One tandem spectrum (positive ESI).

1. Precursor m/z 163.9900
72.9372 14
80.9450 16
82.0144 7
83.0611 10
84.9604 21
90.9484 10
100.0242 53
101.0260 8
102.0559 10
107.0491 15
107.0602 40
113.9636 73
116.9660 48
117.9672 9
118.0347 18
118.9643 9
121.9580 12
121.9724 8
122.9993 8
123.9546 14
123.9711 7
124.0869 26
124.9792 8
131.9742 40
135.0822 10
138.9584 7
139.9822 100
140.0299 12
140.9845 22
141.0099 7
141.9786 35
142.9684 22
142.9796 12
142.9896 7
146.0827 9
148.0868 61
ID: Reads as inorganic or metal-containing ion. A better scan would help confirm this. (p = 0.78). RT = 50 s

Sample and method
Instrument: Q Exactive
Preparation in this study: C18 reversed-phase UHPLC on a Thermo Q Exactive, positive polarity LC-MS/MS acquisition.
Method: C18 RP-UHPLC, positive mode, Q Exactive
Run type: pooled QC
Dataset: ONR HumanStudy
Tags: Sleep
